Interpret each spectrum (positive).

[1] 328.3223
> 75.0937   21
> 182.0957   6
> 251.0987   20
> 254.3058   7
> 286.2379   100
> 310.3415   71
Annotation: Ion formula probably C20H42NO2+. Some main peaks are unassigned, so the spectrum may be mixed. RT = 10.8 min

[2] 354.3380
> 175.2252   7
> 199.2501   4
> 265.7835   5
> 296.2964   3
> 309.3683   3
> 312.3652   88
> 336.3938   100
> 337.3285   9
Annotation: Ion formula C22H44NO2+; adduct and structure open. This scan alone may not settle the call. Some main peaks are unassigned, so the spectrum may be mixed. RT = 10.8 min

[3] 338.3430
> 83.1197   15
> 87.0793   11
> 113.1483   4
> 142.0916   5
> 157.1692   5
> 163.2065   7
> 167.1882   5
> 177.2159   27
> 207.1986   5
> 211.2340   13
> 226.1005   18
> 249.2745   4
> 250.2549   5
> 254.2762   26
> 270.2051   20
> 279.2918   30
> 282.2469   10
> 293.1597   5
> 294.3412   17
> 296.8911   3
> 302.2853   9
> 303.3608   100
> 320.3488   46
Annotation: Ion formula probably C22H44NO+. This scan alone may not settle the call. Some main peaks are unassigned, so the spectrum may be mixed. RT = 10.7 min

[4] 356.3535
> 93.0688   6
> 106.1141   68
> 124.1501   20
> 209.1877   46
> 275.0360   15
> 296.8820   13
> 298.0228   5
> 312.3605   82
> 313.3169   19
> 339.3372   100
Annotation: Ion formula probably C22H46NO2+. RT = 10.8 min

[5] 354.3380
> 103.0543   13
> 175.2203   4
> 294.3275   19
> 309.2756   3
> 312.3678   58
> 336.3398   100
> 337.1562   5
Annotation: Ion formula probably C22H44NO2+. Some main peaks are unassigned, so the spectrum may be mixed. RT = 10.6 min

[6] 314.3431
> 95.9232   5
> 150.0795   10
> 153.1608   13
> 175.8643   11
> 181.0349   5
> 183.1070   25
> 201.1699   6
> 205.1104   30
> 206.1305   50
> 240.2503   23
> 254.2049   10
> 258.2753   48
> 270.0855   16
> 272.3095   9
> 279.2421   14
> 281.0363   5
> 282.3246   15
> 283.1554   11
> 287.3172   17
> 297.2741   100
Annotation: Ion formula probably C20H44NO+. This scan alone may not settle the call. Some main peaks are unassigned, so the spectrum may be mixed. RT = 10.8 min

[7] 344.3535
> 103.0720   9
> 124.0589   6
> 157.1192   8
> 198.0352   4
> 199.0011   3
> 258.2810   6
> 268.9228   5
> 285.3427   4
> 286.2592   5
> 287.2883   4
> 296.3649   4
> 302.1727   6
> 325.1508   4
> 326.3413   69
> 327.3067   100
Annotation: Ion formula C21H46NO2+; adduct and structure open. Some main peaks are unassigned, so the spectrum may be mixed. RT = 10.8 min

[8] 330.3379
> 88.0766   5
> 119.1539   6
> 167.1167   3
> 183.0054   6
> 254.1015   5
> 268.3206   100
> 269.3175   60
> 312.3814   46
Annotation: Ion formula probably C20H44NO2+. This scan alone may not settle the call. Some main peaks are unassigned, so the spectrum may be mixed. RT = 10.6 min

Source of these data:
Organism or sample type: Homo sapiens
Instrument: LTQ Orbitrap Velos
Study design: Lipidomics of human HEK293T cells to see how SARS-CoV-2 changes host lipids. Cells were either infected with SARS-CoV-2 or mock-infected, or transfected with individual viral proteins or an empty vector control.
Run details: material: cells; strain: HEK293T; time: 48 h; treatment: viral protein orf6 plasmid
Study: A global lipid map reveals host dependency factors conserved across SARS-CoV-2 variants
